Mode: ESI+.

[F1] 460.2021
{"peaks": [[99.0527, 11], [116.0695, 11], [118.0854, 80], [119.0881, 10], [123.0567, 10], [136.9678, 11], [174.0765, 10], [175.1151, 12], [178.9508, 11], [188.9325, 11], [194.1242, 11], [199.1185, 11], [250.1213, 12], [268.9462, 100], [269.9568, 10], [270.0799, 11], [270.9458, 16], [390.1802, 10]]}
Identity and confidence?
Best ion formula, uncertain: C17H34NO13+. This scan alone may not settle the call. Some main peaks are unassigned, so the spectrum may be mixed. RT 22 s.

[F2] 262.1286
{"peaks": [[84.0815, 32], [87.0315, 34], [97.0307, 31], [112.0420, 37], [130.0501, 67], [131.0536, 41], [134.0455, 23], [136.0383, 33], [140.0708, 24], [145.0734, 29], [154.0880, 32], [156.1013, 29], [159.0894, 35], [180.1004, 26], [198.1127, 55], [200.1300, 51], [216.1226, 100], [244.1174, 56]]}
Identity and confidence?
Best ion formula, uncertain: C11H20NO6+. RT 24 s.

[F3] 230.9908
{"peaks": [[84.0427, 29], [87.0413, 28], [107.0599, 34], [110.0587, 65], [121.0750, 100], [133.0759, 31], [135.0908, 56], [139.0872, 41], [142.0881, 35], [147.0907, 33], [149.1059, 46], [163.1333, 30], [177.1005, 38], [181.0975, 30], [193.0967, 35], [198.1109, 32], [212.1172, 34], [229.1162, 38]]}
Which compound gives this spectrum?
Not annotated. RT 25 s.

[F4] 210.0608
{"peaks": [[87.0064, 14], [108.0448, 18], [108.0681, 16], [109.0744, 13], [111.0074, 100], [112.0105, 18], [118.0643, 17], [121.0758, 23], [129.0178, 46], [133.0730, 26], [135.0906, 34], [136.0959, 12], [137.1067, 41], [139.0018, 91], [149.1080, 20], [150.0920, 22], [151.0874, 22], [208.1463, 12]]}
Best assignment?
The ion is C6H12NO7+. This scan alone may not settle the call. RT 25 s.

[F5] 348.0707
{"peaks": [[112.0866, 9, "C5H10N3+"], [116.0692, 25], [130.0964, 20, "C5H12N3O+"], [136.0617, 100, "C5H6N5+"], [137.0604, 18], [138.0178, 8, "C6H4NO3+"], [144.0660, 7, "C6H10NO3+"], [156.0305, 7], [158.0899, 15], [175.1187, 96], [190.0482, 14], [208.0583, 6], [226.0721, 8], [235.0709, 19], [236.0557, 20], [245.1232, 17], [254.0657, 9], [260.0713, 7]]}
What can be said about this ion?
[M+H]+ of C10H14N5O7P; probably adenosine 5'-monophosphate, Nc1ncnc2c1ncn2C1OC(COP(=O)(O)O)C(O)C1O or a near isomer. RT 26 s.
Ranked candidates for C10H14N5O7P [M+H]+: adenosine 5'-monophosphate, Nc1ncnc2c1ncn2C1OC(COP(=O)(O)O)C(O)C1O (14%); 2'-Adenylic acid, Nc1ncnc2c1ncn2C1OC(CO)C(O)C1OP(=O)(O)O (5%); Nc1ncnc2c1ncn2C1(O)OCC(OCP(=O)(O)O)C1O (4%); 3'-AMP, Nc1ncnc2c1ncn2C1OC(CO)C(OP(=O)(O)O)C1O (3%); other (74%)

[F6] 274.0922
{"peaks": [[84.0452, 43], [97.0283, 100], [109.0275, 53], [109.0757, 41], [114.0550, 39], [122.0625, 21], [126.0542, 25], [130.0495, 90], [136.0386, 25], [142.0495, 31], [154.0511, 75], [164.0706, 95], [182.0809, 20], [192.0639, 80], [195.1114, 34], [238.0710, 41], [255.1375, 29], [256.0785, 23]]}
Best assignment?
Ion C11H16NO7+, likely [M+H]+ of C11H15NO7; structure open. RT 27 s.

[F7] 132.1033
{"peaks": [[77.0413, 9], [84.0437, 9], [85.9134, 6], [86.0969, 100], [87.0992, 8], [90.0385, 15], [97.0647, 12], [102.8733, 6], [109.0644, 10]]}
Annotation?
Losses from the precursor: CH2O2 to 86.0969. Small ions: 86.0969 C5H12N+. Possible markers: 86.0969 (leucine or isoleucine immonium). RT 28 s.

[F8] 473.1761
{"peaks": [[97.0289, 16, "C5H5O2+"], [130.0496, 44, "C5H8NO3+"], [136.0749, 26, "C8H10NO+"], [142.0497, 13, "C6H8NO3+"], [164.0697, 5, "C9H10NO2+"], [165.0545, 29, "C9H9O3+"], [166.0564, 5], [182.0815, 20, "C9H12NO3+"], [192.0653, 22, "C10H10NO3+"], [210.0744, 5], [226.0708, 38, "C10H12NO5+"], [227.0739, 7], [238.0713, 100, "C11H12NO5+"], [239.0739, 15], [256.0814, 54, "C11H14NO6+"], [257.0858, 7], [274.0919, 62, "C11H16NO7+"], [275.0957, 8]]}
Which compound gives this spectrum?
Best ion formula, uncertain: C20H29N2O11+. RT 30 s.

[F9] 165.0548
{"peaks": [[77.0393, 13, "C6H5+"], [91.0536, 59, "C7H7+"], [92.0585, 12], [95.0495, 100, "C6H7O+"], [107.0481, 11, "C7H7O+"], [108.0823, 6], [109.0761, 6], [119.0490, 61, "C8H7O+"], [120.0550, 14], [122.0911, 8], [123.0425, 50], [124.0734, 6], [130.0664, 7], [135.0947, 7], [146.0699, 19], [147.0886, 8], [148.1010, 15], [163.1223, 14]]}
Best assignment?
The ion is C9H9O3+. This scan alone may not settle the call. RT 31 s.

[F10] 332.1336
{"peaks": [[106.0650, 5, "C7H8N+"], [108.0803, 74, "C7H10N+"], [123.0662, 8], [124.0744, 20, "C7H10NO+"], [134.0593, 14, "C8H8NO+"], [136.0733, 20], [138.0185, 6, "C6H4NO3+"], [152.0702, 100, "C8H10NO2+"], [153.0713, 9], [170.0798, 7], [190.0470, 7], [208.0560, 5], [235.0699, 5], [236.0546, 10, "C11H10NO5+"], [271.1004, 7], [314.1243, 24, "C14H20NO7+"], [315.1276, 6], [332.1345, 18, "C14H22NO8+ precursor"]]}
What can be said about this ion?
[M+H]+ of C14H21NO8; a weak lead is Pyridoxine + O-Hex, Cc1ncc(COC2OC(CO)C(O)C(O)C2O)c(CO)c1O or something close to it. Likely class: Pyridines and derivatives. RT 32 s.
Ranked candidates for C14H21NO8 [M+H]+: Pyridoxine + O-Hex, Cc1ncc(COC2OC(CO)C(O)C(O)C2O)c(CO)c1O (23%); Cc1ncc(COCC2OC(O)C(O)C(O)C2O)c(CO)c1O (6%); Cc1ncc(COC2(CO)OC(CO)C(O)C2O)c(CO)c1O (4%); other (67%)

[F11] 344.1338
{"peaks": [[107.0482, 23, "C7H7O+"], [119.0480, 35, "C8H7O+"], [121.0647, 12, "C8H9O+"], [123.0435, 49, "C7H7O2+"], [136.0744, 70, "C8H10NO+"], [146.0606, 12, "C9H8NO+"], [147.0434, 27, "C9H7O2+"], [148.0753, 66, "C9H10NO+"], [160.0753, 19, "C10H10NO+"], [161.0683, 16], [165.0537, 48, "C9H9O3+"], [182.0804, 22, "C9H12NO3+"], [194.0813, 20, "C10H12NO3+"], [262.1069, 17, "C14H16NO4+"], [280.1179, 100, "C14H18NO5+"], [281.1204, 12], [308.1120, 49, "C15H18NO6+"], [326.1234, 32, "C15H20NO7+"]]}
Best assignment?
[M+H]+ of C15H21NO8; probably N-Fructosyl tyrosine, O=C(O)C(Cc1ccc(O)cc1)NCC1(O)OC(CO)C(O)C1O or a near isomer. Likely class: Carboxylic acids and derivatives. RT 32 s.
Ranked candidates for C15H21NO8 [M+H]+: N-(1-deoxy-fructopyranos-1-yl)-tyrosine betaine, O=C(O)C(Cc1ccc(O)cc1)NCC1(O)OCC(O)C(O)C1O (16%); N-Fructosyl tyrosine, O=C(O)C(Cc1ccc(O)cc1)NCC1(O)OC(CO)C(O)C1O (16%); O=C(O)C(Cc1ccc(O)cc1)NCC(=O)C(O)C(O)C(O)CO (4%); other (64%)

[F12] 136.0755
{"peaks": [[77.0389, 18, "C6H5+"], [89.0413, 7], [91.0538, 100, "C7H7+"], [91.0745, 14], [92.0577, 20], [94.0434, 8], [95.0435, 8], [101.0362, 9], [102.0461, 13, "C8H6+•"], [103.0528, 11], [107.0488, 69, "C7H7O+"], [107.0842, 7], [108.0556, 19], [115.0564, 10], [117.0558, 16], [118.0647, 19, "C8H8N+"], [119.0495, 24, "C8H7O+"], [121.0683, 11]]}
What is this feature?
The ion is C8H10NO+. This scan alone may not settle the call. RT 34 s.

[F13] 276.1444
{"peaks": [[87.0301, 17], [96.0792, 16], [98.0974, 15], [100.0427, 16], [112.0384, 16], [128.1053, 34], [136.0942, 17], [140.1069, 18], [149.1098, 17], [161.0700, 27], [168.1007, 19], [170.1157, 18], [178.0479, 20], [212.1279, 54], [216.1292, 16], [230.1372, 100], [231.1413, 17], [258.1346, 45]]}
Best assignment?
The ion is C12H22NO6+. RT 36 s.

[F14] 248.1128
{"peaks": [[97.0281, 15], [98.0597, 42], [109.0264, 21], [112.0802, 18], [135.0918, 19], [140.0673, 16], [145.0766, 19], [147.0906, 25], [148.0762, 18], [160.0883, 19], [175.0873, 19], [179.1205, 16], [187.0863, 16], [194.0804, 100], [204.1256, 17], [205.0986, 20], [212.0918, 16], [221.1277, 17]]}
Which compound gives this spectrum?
Best ion formula, uncertain: C10H18NO6+. Some main peaks are unassigned, so the spectrum may be mixed. RT 36 s.

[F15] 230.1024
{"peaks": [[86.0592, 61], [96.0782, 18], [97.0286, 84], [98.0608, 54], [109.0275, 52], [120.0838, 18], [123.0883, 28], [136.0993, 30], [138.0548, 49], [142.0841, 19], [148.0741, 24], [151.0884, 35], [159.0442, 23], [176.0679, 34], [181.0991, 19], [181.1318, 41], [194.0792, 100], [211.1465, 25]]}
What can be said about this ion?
Best ion formula, uncertain: C10H16NO5+. RT 38 s.

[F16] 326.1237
{"peaks": [[86.0572, 12], [95.0517, 16], [119.0491, 33, "C8H7O+"], [123.0438, 53, "C7H7O2+"], [136.0750, 100, "C8H10NO+"], [137.0763, 17], [147.0431, 31, "C9H7O2+"], [147.0903, 12], [148.0746, 24, "C9H10NO+"], [160.0765, 12], [165.0537, 50, "C9H9O3+"], [165.1008, 13], [179.0793, 15], [182.0811, 55, "C9H12NO3+"], [191.1198, 12], [237.1225, 19], [280.1186, 16, "C14H18NO5+"], [324.1909, 12]]}
Best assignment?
Ion C15H20NO7+, likely [M+H]+ of C15H19NO7; structure open. Likely class: Carboxylic acids and derivatives. RT 38 s.

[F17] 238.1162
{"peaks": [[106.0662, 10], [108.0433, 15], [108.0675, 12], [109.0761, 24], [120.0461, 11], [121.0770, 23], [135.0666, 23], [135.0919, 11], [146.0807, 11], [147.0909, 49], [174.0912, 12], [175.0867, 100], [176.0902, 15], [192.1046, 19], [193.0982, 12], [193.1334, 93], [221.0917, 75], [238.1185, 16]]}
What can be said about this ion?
Small ions: 147.0909 C9H11N2+, 146.0807 C6H12NO3+, 109.0761 C6H9N2+. RT 41 s.

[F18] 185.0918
{"peaks": [[93.0471, 13], [94.0647, 17, "C6H8N+"], [95.0597, 20, "C5H7N2+"], [107.0617, 27], [108.0674, 18, "C6H8N2+•"], [111.0518, 13], [112.0752, 100, "C6H10NO+"], [119.0603, 25, "C7H7N2+"], [120.0647, 16, "C4H10NO3+"], [121.0752, 31, "C7H9N2+"], [123.0899, 14], [125.0708, 13, "C6H9N2O+"], [131.0578, 15], [133.0768, 22], [140.0720, 26], [149.0733, 19], [151.0867, 13], [168.1136, 32]]}
Best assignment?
Ion C8H13N2O3+, likely [M+H]+ of C8H12N2O3; structure open. RT 42 s.
Ranked candidates for C8H12N2O3 [M+H]+: 3-[3-(hydroxymethyl)pyrazin-2-yl]propane-1,2-diol, OCc1nccnc1CC(O)CO (14%); S,R,R-cyclo(Ala, OHPro), CC1N=C(O)C2CC(O)CN2C1=O (6%); O=C(O)c1cnc(CCCCO)[nH]1 (in silico) (3%); other (77%)

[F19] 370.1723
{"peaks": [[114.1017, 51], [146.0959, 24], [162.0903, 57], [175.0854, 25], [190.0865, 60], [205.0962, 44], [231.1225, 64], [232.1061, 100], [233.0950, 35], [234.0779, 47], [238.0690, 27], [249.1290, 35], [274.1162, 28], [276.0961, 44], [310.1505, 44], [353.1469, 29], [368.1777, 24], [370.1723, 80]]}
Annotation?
Losses from the precursor: C2H4O2 to 310.1505. Small ions: 146.0959 C10H12N+, 114.1017 C5H12N3+. RT 43 s.

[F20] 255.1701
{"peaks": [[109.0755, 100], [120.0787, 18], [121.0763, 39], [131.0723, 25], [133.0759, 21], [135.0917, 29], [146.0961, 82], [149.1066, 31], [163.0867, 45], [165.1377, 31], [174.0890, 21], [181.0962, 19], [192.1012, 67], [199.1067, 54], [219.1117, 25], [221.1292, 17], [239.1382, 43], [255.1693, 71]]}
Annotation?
Losses from the precursor: C4H8 to 199.1067. Candidate ion formulas, none certain: C13H23N2O3+, score 0.52. If right, neutral C13H22N2O3, [M+H]+. Under C13H23N2O3+: assigned ions: 239.1382 C12H19N2O3+, 199.1067 C9H15N2O3+, 192.1012 C11H14NO2+, 181.0962 C9H13N2O2+, 165.1377 C10H17N2+, 149.1066 C9H13N2+, 146.0961 C10H12N+, 135.0917 C8H11N2+, 133.0759 C8H9N2+, 121.0763 C7H9N2+, 109.0755 C6H9N2+. RT 44 s.

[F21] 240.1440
{"peaks": [[94.0656, 9, "C6H8N+"], [110.0471, 20, "C5H6N2O+•"], [111.0552, 34, "C5H7N2O+"], [137.0943, 11, "C7H11N3+•"], [138.0786, 36, "C7H10N2O+•"], [139.0493, 83, "C6H7N2O2+"], [140.0557, 13], [145.0751, 9, "C9H9N2+"], [147.0893, 9], [149.1066, 9, "C9H13N2+"], [151.0846, 13, "C6H9N5+•"], [153.1011, 24, "C8H13N2O+"], [163.0865, 37, "C9H11N2O+"], [180.1125, 10, "C9H14N3O+"], [181.0969, 100, "C9H13N2O2+"], [182.0999, 11], [221.0913, 9], [240.1465, 11, "C10H18N5O2+ precursor"]]}
Which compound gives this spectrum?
Best ion formula, uncertain: C10H18N5O2+. This spectrum alone may not be enough to confirm it. RT 46 s.

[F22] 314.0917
{"peaks": [[94.0665, 5], [97.0286, 15, "C5H5O2+"], [120.0417, 8], [136.0611, 100], [137.0621, 8], [148.0684, 5], [164.0572, 13, "C6H6N5O+"], [165.0243, 7], [165.1060, 7], [178.0697, 7], [182.0882, 7], [193.0939, 7], [199.1171, 7], [255.1319, 6], [269.1596, 13], [279.1391, 6], [297.1410, 7], [312.1618, 8]]}
Which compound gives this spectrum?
[M+H]+ of C11H15N5O4S; a weak lead is 5'-Deoxy-5'-(methylsulfinyl)adenosine, C[S+]([O-])CC1OC(n2cnc3c(N)ncnc32)C(O)C1O or something close to it. RT 47 s.
Ranked candidates for C11H15N5O4S [M+H]+: 5'-Deoxy-5'-(methylsulfinyl)adenosine, C[S+]([O-])CC1OC(n2cnc3c(N)ncnc32)C(O)C1O (14%); Nc1ncnc2c1ncn2C1OC(COCS)C(O)C1O (8%); CSC1(n2cnc3c(N)ncnc32)OC(CO)C(O)C1O (4%); COC1C(COS)OC(n2cnc3c(N)ncnc32)C1O (3%); COC1C(OS)C(CO)OC1n1cnc2c(N)ncnc21 (3%); other (68%)

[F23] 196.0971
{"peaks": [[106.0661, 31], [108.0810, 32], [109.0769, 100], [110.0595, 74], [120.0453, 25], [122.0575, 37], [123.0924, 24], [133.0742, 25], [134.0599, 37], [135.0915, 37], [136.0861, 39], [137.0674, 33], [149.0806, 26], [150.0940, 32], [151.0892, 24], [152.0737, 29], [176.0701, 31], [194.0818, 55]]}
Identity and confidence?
Ion C10H14NO3+, likely [M+H]+ of C10H13NO3; structure open. Some main peaks are unassigned, so the spectrum may be mixed. RT 48 s.

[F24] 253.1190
{"peaks": [[133.0753, 31, "C8H9N2+"], [145.0756, 100, "C9H9N2+"], [146.0827, 58, "C9H10N2+•"], [147.0906, 24, "C9H11N2+"], [157.0748, 62, "C10H9N2+"], [159.0917, 30, "C10H11N2+"], [161.0704, 25, "C9H9N2O+"], [171.0913, 44, "C11H11N2+"], [174.0778, 73, "C10H10N2O+•"], [175.0853, 33, "C10H11N2O+"], [189.1007, 36], [207.1125, 71, "C11H15N2O2+"], [217.0968, 38, "C12H13N2O2+"], [217.1330, 41], [235.1076, 41, "C12H15N2O3+"], [235.1426, 34], [251.1384, 28], [253.1181, 52, "C12H17N2O4+ precursor"]]}
Annotation?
Best ion formula, uncertain: C12H17N2O4+. This scan alone may not settle the call. RT 48 s.

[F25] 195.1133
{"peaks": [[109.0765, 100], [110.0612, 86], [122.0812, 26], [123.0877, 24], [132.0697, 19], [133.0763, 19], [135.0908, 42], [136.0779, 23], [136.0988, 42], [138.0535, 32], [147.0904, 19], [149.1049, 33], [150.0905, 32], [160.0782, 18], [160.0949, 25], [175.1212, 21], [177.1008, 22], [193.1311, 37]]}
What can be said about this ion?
Best ion formula, uncertain: C10H15N2O2+. RT 49 s.

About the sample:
Source: Solanum tuberosum
Acquired on: maXis Impact
Material: potato tuber
Strain: Purple Majesty
Method: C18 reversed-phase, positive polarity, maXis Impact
Flesh color: Purple
Treatment: Fries
Data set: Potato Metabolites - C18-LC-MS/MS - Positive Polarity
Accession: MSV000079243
